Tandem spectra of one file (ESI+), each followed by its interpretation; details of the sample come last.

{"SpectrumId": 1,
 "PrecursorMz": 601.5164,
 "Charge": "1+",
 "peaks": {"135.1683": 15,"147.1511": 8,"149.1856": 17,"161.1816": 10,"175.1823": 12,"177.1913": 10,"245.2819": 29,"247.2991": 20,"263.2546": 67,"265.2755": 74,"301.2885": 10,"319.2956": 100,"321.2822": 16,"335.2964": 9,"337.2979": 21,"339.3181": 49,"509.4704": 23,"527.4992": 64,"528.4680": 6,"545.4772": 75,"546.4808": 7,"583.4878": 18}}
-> Ion formula probably C39H69O4+. Much of the strong signal is not assigned to this ion. Elutes at 27.6 min.

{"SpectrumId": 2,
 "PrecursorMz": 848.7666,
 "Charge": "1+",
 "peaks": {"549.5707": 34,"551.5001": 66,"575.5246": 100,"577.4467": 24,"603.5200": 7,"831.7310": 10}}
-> Composition C53H102NO6+; not identified further. A better scan would help confirm this. Elutes at 27.6 min.

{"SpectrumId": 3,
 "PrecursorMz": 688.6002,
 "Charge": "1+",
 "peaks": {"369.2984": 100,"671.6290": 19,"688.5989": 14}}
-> Ion formula probably C47H78NO2+. A better scan would help confirm this. Much of the strong signal is not assigned to this ion. Elutes at 27.6 min.

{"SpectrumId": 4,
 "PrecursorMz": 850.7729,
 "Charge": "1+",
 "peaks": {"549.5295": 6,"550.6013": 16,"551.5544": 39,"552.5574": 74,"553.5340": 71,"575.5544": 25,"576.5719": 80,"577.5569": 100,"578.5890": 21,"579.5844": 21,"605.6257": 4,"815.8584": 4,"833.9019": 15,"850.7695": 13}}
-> Ion formula probably C53H102NO6+. The selected precursor is its M+2 isotope peak. Elutes at 27.7 min.

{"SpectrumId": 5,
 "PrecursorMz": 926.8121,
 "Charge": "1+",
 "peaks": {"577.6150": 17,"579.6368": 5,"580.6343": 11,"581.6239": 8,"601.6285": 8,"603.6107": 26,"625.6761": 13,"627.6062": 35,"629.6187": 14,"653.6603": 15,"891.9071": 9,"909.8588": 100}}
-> Ion formula probably C59H108NO6+. A better scan would help confirm this. Elutes at 27.7 min.

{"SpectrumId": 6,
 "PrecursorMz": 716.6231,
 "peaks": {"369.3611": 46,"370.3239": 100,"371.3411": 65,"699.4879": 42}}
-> Ion formula probably C49H80NO2+. The selected precursor is its M+2 isotope peak. Confidence 0.81. Elutes at 27.8 min.

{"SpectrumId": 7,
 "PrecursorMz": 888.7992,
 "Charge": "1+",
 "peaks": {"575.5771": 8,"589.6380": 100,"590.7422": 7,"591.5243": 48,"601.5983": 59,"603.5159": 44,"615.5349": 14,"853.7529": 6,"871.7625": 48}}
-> Ion formula probably C56H106NO6+. Elutes at 27.8 min.

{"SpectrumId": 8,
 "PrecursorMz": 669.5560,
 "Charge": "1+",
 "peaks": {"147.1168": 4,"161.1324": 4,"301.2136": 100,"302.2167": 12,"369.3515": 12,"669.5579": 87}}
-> A weak lead: CE 18:3, C45H74O2, [M+Na]+. Confidence 0.55. Elutes at 27.8 min.
Annotated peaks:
  m/z 147.1168 C11H15+
  m/z 161.1324 C12H17+
  m/z 301.2136 C18H30NaO2+
  m/z 369.3515 C27H45+
  m/z 669.5579 precursor

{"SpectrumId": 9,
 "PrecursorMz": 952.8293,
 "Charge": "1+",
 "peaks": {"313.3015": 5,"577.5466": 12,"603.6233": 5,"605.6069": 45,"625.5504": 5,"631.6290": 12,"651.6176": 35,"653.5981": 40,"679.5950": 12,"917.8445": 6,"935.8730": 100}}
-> Composition C61H110NO6+; not identified further. A better scan would help confirm this. Elutes at 27.9 min.

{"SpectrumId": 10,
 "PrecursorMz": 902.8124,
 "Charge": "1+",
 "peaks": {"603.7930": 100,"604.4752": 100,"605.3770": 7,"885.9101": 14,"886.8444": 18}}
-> Ion formula probably C57H108NO6+. Elutes at 27.9 min.

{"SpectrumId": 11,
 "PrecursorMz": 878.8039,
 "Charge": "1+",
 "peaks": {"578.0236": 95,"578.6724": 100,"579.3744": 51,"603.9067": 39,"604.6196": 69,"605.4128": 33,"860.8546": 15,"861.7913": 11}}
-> Ion formula probably C55H106NO6+. The selected precursor is its M+2 isotope peak. Elutes at 28.0 min.

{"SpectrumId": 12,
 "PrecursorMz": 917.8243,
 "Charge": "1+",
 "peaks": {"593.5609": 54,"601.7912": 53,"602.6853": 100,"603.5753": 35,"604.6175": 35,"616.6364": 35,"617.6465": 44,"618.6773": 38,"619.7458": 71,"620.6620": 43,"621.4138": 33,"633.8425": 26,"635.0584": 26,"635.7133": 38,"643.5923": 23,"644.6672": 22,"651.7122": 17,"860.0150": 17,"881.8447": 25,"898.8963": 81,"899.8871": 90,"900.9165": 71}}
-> Ion formula probably C57H109N2O6+. A better scan would help confirm this. Elutes at 28.0 min.

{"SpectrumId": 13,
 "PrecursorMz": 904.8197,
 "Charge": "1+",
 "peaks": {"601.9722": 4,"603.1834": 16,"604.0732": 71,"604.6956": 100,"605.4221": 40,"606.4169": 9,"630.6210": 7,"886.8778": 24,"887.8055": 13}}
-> Ion formula probably C57H108NO6+. The selected precursor is its M+2 isotope peak. Elutes at 28.0 min.

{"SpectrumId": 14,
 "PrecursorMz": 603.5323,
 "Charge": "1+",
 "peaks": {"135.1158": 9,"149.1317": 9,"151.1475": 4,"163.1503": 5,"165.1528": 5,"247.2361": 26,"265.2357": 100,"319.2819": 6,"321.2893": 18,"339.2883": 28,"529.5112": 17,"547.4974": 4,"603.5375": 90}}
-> Ion formula probably C39H71O4+. Much of the strong signal is not assigned to this ion. Elutes at 28.0 min.

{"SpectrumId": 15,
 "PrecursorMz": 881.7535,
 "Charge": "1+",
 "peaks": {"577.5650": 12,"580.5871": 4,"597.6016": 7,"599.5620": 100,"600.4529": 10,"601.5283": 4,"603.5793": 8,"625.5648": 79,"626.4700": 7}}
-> C55H102NaO6+; most likely C55H102O6 as [M+Na]+. No structure assigned. A better scan would help confirm this. Confidence 0.90. Elutes at 28.0 min.
Annotated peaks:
  m/z 599.5620 C37H75O5+

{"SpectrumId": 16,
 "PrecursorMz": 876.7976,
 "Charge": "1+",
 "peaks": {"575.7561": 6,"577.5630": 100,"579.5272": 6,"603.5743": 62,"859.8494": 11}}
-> Composition C55H106NO6+; not identified further. A better scan would help confirm this. Elutes at 28.1 min.

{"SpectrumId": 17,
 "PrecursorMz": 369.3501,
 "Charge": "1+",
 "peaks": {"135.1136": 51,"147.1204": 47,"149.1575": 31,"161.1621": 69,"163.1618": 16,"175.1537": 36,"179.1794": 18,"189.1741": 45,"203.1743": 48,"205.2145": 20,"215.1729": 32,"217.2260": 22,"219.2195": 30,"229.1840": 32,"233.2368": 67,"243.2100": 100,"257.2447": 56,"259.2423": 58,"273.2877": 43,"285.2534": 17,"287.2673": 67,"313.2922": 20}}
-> Ion formula probably C27H45+. Much of the strong signal is not assigned to this ion. Elutes at 28.1 min.

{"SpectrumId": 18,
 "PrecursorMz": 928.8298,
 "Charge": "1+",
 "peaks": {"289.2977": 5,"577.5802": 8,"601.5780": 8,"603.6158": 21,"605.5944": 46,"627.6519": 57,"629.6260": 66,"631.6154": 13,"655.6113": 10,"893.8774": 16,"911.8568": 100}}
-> Ion formula probably C59H110NO6+. Elutes at 28.2 min.

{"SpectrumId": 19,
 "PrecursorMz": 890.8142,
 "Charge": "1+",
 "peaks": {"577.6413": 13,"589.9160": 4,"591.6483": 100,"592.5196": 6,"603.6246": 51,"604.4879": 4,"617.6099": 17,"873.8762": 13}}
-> Composition C56H108NO6+; not identified further. A better scan would help confirm this. Elutes at 28.2 min.

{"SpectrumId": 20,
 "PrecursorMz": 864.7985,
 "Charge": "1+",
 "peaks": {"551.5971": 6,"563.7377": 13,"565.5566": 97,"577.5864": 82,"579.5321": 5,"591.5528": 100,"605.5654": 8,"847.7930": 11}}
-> Composition C54H106NO6+; not identified further. A better scan would help confirm this. Elutes at 28.2 min.

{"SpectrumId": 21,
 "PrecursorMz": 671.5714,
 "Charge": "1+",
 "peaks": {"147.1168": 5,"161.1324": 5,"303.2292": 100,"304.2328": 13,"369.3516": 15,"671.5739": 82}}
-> A weak lead: CE 18:2, C45H76O2, [M+Na]+. Confidence 0.57. Elutes at 28.3 min.
Annotated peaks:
  m/z 147.1168 C11H15+
  m/z 161.1324 C12H17+
  m/z 303.2292 C18H32NaO2+
  m/z 369.3516 C27H45+
  m/z 671.5739 precursor

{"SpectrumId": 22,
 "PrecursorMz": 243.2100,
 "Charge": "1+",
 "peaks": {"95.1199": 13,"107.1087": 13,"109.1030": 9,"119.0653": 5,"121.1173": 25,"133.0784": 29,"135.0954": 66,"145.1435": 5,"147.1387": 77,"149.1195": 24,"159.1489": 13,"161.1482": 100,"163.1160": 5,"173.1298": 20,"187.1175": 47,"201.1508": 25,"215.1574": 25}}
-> Composition C18H27+; not identified further. A better scan would help confirm this. Much of the strong signal is not assigned to this ion. Elutes at 28.3 min.

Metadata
Sample origin: Homo sapiens
Study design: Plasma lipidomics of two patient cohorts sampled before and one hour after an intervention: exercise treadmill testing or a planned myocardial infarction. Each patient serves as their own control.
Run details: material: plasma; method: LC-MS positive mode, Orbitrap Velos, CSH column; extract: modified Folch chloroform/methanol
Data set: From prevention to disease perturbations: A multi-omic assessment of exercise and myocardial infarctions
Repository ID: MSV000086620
